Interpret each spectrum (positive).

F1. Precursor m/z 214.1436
[84.0463] 11; [84.0818] 12 [C5H10N+]; [94.0664] 11 [C6H8N+]; [108.0808] 36 [C7H10N+]; [112.0763] 22 [C6H10NO+]; [126.0918] 17 [C7H12NO+];
[126.1283] 63 [C8H16N+]; [150.1277] 75 [C10H16N+]; [168.1384] 100 [C10H18NO+]; [172.1322] 14
Assignment: [M+H]+ of C11H19NO3; a weak lead is 4-methyl-2-[[(Z)-4-oxopent-2-en-2-yl]amino]pentanoic acid, CC(=O)C=C(C)NC(CC(C)C)C(=O)O or something close to it. Likely class: Carboxylic acids and derivatives. Confidence 0.51. It comes off at 4.2 min.
Ranked candidates for C11H19NO3 [M+H]+: 4-methyl-2-[[(Z)-4-oxopent-2-en-2-yl]amino]pentanoic acid, CC(=O)C=C(C)NC(CC(C)C)C(=O)O 0.51 | 2-acetamido-3-propylhex-2-enoic acid, CCCC(CCC)=C(NC(C)=O)C(=O)O 0.06 | N-methyl-N-[(3R)-5-methyl-2-oxohexan-3-yl]-2-oxopropanamide, CC(=O)C(=O)N(C)C(CC(C)C)C(C)=O 0.04 | other 0.39

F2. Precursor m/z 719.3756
[126.0552] 35 [C6H8NO2+]; [138.0554] 9 [C7H8NO2+]; [168.0654] 6 [C8H10NO3+]; [186.0756] 9 [C8H12NO4+]; [204.0865] 100 [C8H14NO5+]; [205.0895] 11
Assignment: Best ion formula, uncertain: C34H59N2O12S+. Confidence 0.50. It comes off at 4.3 min.

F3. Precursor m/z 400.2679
[95.0863] 13 [C7H11+]; [105.0706] 14 [C8H9+]; [119.0855] 11 [C9H11+]; [121.0662] 14 [C8H9O+]; [135.1173] 19 [C10H15+]; [144.1028] 12 [C7H14NO2+];
[153.1284] 14 [C10H17O+]; [161.1334] 28 [C12H17+]; [179.1437] 11 [C12H19O+]; [400.2684] 100 [C21H38NO6+ (precursor)]
Assignment: Likely formula C21H37NO6 ([M+H]+, ion C21H38NO6+). Confidence 0.80. It comes off at 4.3 min.

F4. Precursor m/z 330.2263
[105.0338] 27 [C7H5O+]; [121.0666] 4; [125.0605] 10 [C7H9O2+]; [127.1119] 4 [C8H15O+]; [149.0599] 100 [C9H9O2+]; [150.0632] 5;
[163.1124] 4; [181.1217] 4; [209.1169] 25; [295.1868] 4
Assignment: Likely formula C17H28O5 ([M+NH4]+, ion C17H32NO5+). A better scan would help confirm this. Confidence 0.76. It comes off at 4.3 min.

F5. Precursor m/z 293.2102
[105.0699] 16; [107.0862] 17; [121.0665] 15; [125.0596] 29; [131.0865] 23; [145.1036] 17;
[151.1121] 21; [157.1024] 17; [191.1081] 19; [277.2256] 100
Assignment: Best ion formula, uncertain: C18H29O3+. It comes off at 4.4 min.

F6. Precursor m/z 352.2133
[105.0706] 11 [C8H9+]; [125.0964] 10 [C8H13O+]; [209.1173] 10 [C12H17O3+]; [288.1973] 13 [C18H26NO2+]; [307.1993] 16; [316.1894] 100 [C19H26NO3+];
[317.1920] 24; [334.2000] 55 [C19H28NO4+]; [335.2018] 9; [352.2130] 43 [C19H30NO5+ (precursor)]
Assignment: Best ion formula, uncertain: C19H30NO5+. A better scan would help confirm this. Confidence 0.75. It comes off at 4.4 min.

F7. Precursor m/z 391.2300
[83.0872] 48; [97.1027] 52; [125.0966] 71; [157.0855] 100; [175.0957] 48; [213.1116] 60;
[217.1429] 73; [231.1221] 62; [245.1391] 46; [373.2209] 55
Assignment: Neutral losses: H2O to 373.2209. Low-mass fragments fit 97.1027 C7H13+. It comes off at 4.4 min.

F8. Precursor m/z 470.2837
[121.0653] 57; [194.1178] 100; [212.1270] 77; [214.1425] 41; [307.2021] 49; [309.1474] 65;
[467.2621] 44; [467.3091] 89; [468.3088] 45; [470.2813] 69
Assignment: No annotation. It comes off at 4.4 min.

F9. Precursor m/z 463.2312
[121.0650] 100 [C8H9O+]; [128.1081] 26; [133.1015] 77 [C10H13+]; [173.0966] 37 [C12H13O+]; [173.1329] 31 [C13H17+]; [174.1122] 44;
[180.1021] 50; [239.0842] 63; [269.1897] 48 [C19H25O+]; [463.2310] 27 [C25H35O8+ (precursor)]
Assignment: Best ion formula, uncertain: C25H35O8+. A better scan would help confirm this. Confidence 0.75. It comes off at 4.5 min.
Ranked candidates for C25H34O8 [M+H]+: 6-dehydrotestosterone 17-glucosiduronic acid, CC12CCC(=O)C=C1C=CC1C2CCC2(C)C(OC3OC(C(=O)O)C(O)C(O)C3O)CCC12 0.20 | CC(=O)OC1CCC2C3CCC4=CC(=O)CCC4(C)C3C(OC(=O)CCOC(=O)O)CC12C 0.04 | CC12CCC3C(CC=C4C=C(OC5OC(C(=O)O)C(O)C(O)C5O)CCC43C)C1CCC2=O 0.03 | other 0.73

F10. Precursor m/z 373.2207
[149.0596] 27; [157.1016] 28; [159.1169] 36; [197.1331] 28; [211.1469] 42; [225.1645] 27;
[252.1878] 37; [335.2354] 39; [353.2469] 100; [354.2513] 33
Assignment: Best ion formula, uncertain: C19H33O7+. Another ion of the same compound would help confirm this. It comes off at 4.5 min.

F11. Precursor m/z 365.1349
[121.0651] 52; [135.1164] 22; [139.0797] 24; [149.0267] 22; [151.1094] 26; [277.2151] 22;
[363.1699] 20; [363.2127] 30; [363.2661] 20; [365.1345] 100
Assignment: Best ion formula, uncertain: C20H22NaO5+. It comes off at 4.5 min.

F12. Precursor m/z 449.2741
[110.0716] 83 [C5H8N3+]; [121.0662] 12 [C8H9O+]; [156.0771] 96 [C6H10N3O2+]; [264.1708] 13 [C14H22N3O2+]; [292.2360] 19; [320.2316] 12;
[406.3058] 100; [407.3028] 17; [408.3218] 14; [447.2789] 12
Assignment: Best ion formula, uncertain: C23H37N4O5+. Confidence 0.77. It comes off at 4.5 min.

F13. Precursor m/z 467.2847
[121.0650] 100 [C8H9O+]; [180.1022] 67 [C10H14NO2+]; [264.1687] 22; [280.1907] 45 [C16H26NO3+]; [292.2381] 55 [C17H30N3O+]; [320.2320] 49;
[421.2805] 27 [C22H37N4O4+]; [448.3042] 16; [449.2748] 33 [C23H37N4O5+]; [465.2791] 18
Assignment: Best ion formula, uncertain: C23H39N4O6+. Another ion of the same compound would help confirm this. Confidence 0.67. It comes off at 4.5 min.

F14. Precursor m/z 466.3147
[121.0652] 100 [C8H9O+]; [122.0684] 11; [180.1023] 70 [C10H14NO2+]; [181.1048] 11; [280.1905] 50 [C16H26NO3+]; [281.1920] 11;
[343.2004] 7; [448.3042] 5 [C26H42NO5+]; [464.2930] 6; [466.3144] 22 [C26H44NO6+ (precursor)]
Assignment: Best ion formula, uncertain: C26H44NO6+. Confidence 0.51. It comes off at 4.6 min.

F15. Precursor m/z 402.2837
[81.0712] 10 [C6H9+]; [95.0863] 15 [C7H11+]; [121.1016] 13 [C9H13+]; [137.1326] 22 [C10H17+]; [144.1022] 10 [C7H14NO2+]; [155.1437] 38 [C10H19O+];
[163.1483] 30 [C12H19+]; [199.1697] 11 [C12H23O2+]; [325.2003] 11 [C18H29O5+]; [402.2835] 100 [C21H40NO6+ (precursor)]
Assignment: Likely formula C21H39NO6 ([M+H]+, ion C21H40NO6+). Confidence 0.90. It comes off at 4.6 min.

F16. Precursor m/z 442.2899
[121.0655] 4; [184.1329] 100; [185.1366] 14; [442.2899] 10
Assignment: Tentative formulas, best first: C22H40N3O6+ 0.10. It comes off at 4.6 min.

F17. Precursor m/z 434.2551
[121.0650] 34 [C8H9O+]; [123.0808] 37 [C8H11O+]; [125.0966] 55 [C8H13O+]; [189.1132] 33 [C9H17O4+]; [213.1130] 36 [C11H17O4+]; [227.1278] 100 [C12H19O4+];
[231.1228] 33 [C11H19O5+]; [245.1378] 51 [C12H21O5+]; [319.1508] 26; [401.2158] 30
Assignment: Likely formula C21H39NO6S ([M+H]+, ion C21H40NO6S+). A better scan would help confirm this. Confidence 0.73. It comes off at 4.6 min.

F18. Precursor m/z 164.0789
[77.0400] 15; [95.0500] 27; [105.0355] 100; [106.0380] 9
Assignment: Ion formula C10H11O2+; adduct and structure open. The selected precursor is its M+1 isotope peak. It comes off at 4.6 min.

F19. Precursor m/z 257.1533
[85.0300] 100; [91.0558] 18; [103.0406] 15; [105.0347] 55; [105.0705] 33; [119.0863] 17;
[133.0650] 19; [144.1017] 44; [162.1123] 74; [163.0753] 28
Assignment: Ion formula C17H21O2+; adduct and structure open. A better scan would help confirm this. Some main peaks are unassigned, so the spectrum may be mixed. It comes off at 4.6 min.

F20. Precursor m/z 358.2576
[81.0715] 37; [85.0301] 21; [95.0862] 73 [C7H11+]; [105.0342] 49 [C7H5O+]; [105.0691] 17 [C8H9+]; [137.1323] 90 [C10H17+];
[144.1011] 28; [155.1434] 50 [C10H19O+]; [163.0752] 71 [C10H11O2+]; [358.2578] 100 [C19H36NO5+ (precursor)]
Assignment: Best ion formula, uncertain: C19H36NO5+. Confidence 0.76. It comes off at 4.7 min.

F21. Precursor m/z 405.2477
[97.1024] 48 [C7H13+]; [107.0861] 28 [C8H11+]; [125.0966] 100 [C8H13O+]; [153.0917] 24 [C9H13O2+]; [171.1018] 38 [C9H15O3+]; [189.1121] 63 [C9H17O4+];
[217.1438] 57 [C11H21O4+]; [227.1281] 50 [C12H19O4+]; [245.1379] 70 [C12H21O5+]; [387.2376] 42 [C20H35O7+]
Assignment: Best ion formula, uncertain: C20H37O8+. It comes off at 4.7 min.

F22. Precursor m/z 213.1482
[81.0720] 19; [91.0556] 7 [C7H7+]; [93.0715] 7; [95.0515] 7; [105.0347] 100 [C7H5O+]; [105.0680] 6;
[106.0361] 6; [149.0609] 28; [171.0320] 6
Assignment: Best ion formula, uncertain: C12H21O3+. Another ion of the same compound would help confirm this. Confidence 0.59. It comes off at 4.7 min.

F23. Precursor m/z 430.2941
[105.0706] 8 [C8H9+]; [121.0649] 69 [C8H9O+]; [149.0602] 20 [C9H9O2+]; [274.1420] 7; [292.2243] 26; [310.2370] 84 [C18H32NO3+];
[311.2411] 14; [427.2650] 30; [428.2708] 14; [430.2941] 100 [C26H40NO4+ (precursor)]
Assignment: Best ion formula, uncertain: C26H40NO4+. Confidence 0.53. It comes off at 4.7 min.

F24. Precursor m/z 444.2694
[72.0822] 99 [C4H10N+]; [86.0976] 41 [C5H12N+]; [102.0563] 13 [C4H8NO2+]; [120.0665] 27 [C4H10NO3+]; [121.0650] 22 [C8H9O+]; [198.1487] 100 [C11H20NO2+];
[199.1516] 19; [201.1230] 20 [C9H17N2O3+]; [219.1348] 22 [C9H19N2O4+]; [442.2579] 11
Assignment: Best ion formula, uncertain: C21H38N3O7+. Confidence 0.55. It comes off at 4.8 min.

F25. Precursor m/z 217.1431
[79.0555] 41 [C6H7+]; [81.0720] 23; [83.0497] 15 [C5H7O+]; [83.0869] 74 [C6H11+]; [91.0544] 19 [C7H7+]; [97.1020] 100 [C7H13+];
[107.0862] 53 [C8H11+]; [125.0967] 85 [C8H13O+]; [135.0829] 27; [215.0230] 13
Assignment: Tentatively the lipid MG 8:0;O (C11H22O5, [M+H-H2O]+). Confidence 0.68. It comes off at 4.8 min.

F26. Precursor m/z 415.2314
[97.1022] 65 [C7H13+]; [107.0857] 24 [C8H11+]; [121.0661] 19 [C8H9O+]; [125.0966] 100 [C8H13O+]; [135.0807] 19 [C9H11O+]; [171.1019] 36 [C9H15O3+];
[189.1129] 46 [C9H17O4+]; [227.1264] 38; [230.1207] 28; [415.2338] 47 [C21H35O8+ (precursor)]
Assignment: Likely formula C21H34O8 ([M+H]+, ion C21H35O8+). Confidence 0.72. It comes off at 4.8 min.

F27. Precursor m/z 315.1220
[105.0341] 35 [C7H5O+]; [128.1444] 14; [149.0601] 100 [C9H9O2+]; [150.0628] 8
Assignment: [M+H]+ of C18H18O5; best candidate, uncertain: Diethylene glycol dibenzoate, O=C(OCCOCCOC(=O)c1ccccc1)c1ccccc1. Confidence 0.55. It comes off at 4.8 min.
Ranked candidates for C18H18O5 [M+H]+: Diethylene glycol dibenzoate, O=C(OCCOCCOC(=O)c1ccccc1)c1ccccc1 0.55 | other 0.45

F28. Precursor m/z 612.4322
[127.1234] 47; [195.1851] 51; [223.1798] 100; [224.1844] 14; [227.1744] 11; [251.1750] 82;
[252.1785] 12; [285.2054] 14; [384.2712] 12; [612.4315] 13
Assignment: Low-mass fragments fit 127.1234 C7H15N2+. It comes off at 4.9 min.

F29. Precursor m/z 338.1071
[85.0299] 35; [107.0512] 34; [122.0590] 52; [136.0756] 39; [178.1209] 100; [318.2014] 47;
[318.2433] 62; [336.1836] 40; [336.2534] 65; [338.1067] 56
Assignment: No annotation. It comes off at 4.9 min.

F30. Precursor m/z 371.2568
[119.0861] 11 [C9H11+]; [145.1020] 17 [C11H13+]; [157.0988] 24; [159.1170] 21 [C12H15+]; [185.1310] 11; [225.1604] 11;
[259.1681] 11 [C17H23O2+]; [335.2347] 15; [353.2460] 39 [C24H33O2+]; [371.2567] 100 [C24H35O3+ (precursor)]
Assignment: Likely formula C24H38O5 ([M+H-2H2O]+, ion C24H35O3+). Confidence 0.76. It comes off at 5.2 min.
Ranked candidates for C24H38O5 [M+H-2H2O]+: CC(CCC(=O)O)C1CCC2C3C(=CC(O)C12C)C1(C)CCC(O)CC1CC3O 0.12 | CC(CCC(=O)O)C1CCC2C3C(=O)C(O)C4CC(O)CCC4(C)C3CCC12C 0.10 | CC(CCC(=O)O)C1CCC2C3C(O)C=C4CC(O)CCC4(C)C3C(O)CC12C 0.03 | other 0.75

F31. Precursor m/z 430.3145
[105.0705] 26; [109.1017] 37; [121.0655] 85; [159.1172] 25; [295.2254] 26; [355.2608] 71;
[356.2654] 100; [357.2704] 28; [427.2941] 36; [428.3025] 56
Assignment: Ion formula C23H44NO6+; adduct and structure open. A better scan would help confirm this. It comes off at 5.2 min.

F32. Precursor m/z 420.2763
[105.0714] 33 [C8H9+]; [109.1013] 36 [C8H13+]; [121.0655] 100 [C8H9O+]; [139.1122] 35 [C9H15O+]; [141.1274] 38 [C9H17O+]; [169.1595] 43 [C11H21O+];
[183.1390] 84 [C11H19O2+]; [251.2376] 43 [C17H31O+]; [418.2301] 41; [418.2891] 94
Assignment: Best ion formula, uncertain: C24H38NO5+. A better scan would help confirm this. Confidence 0.85. It comes off at 5.3 min.

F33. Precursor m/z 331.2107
[83.0882] 8; [97.1024] 27 [C7H13+]; [105.0347] 27 [C7H5O+]; [107.0864] 10 [C8H11+]; [125.0966] 40 [C8H13O+]; [149.0598] 100 [C9H9O2+];
[150.0641] 10; [153.0913] 11 [C9H13O2+]; [171.1030] 10 [C9H15O3+]; [189.1127] 18
Assignment: Best ion formula, uncertain: C13H27N6O4+. This spectrum alone may not be enough to confirm it. Confidence 0.59. It comes off at 5.3 min.

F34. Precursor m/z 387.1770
[85.0291] 5 [C4H5O2+]; [93.0711] 7 [C7H9+]; [105.0706] 100 [C8H9+]; [106.0732] 8; [119.0491] 6 [C8H7O+]; [121.0655] 21 [C8H9O+];
[147.1167] 5 [C11H15+]; [337.2533] 5; [355.2635] 11; [385.2841] 6
Assignment: Likely formula C22H26O6 ([M+H]+, ion C22H27O6+). A better scan would help confirm this. Confidence 0.73. It comes off at 5.3 min.
Ranked candidates for C22H26O6 [M+H]+: Cc1ccc(C2OC3COC(c4ccc(C)cc4)OC3C(C(O)CO)O2)cc1 0.37 | Cc1ccc(C2OCC(C3OC(c4ccc(C)cc4)OC3C(O)CO)O2)cc1 0.04 | Cc1ccc(C2OCC(C(O)C(O)C3COC(c4ccc(C)cc4)O3)O2)cc1 0.03 | other 0.56

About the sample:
Organism: Homo sapiens
Acquired on: maXis
Preparation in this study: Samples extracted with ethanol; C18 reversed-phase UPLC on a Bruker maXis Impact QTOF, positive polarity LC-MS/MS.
Material: feces
Method: C18 RP-UPLC maXis Impact positive mode
Clinical group: healthy late preterm infant
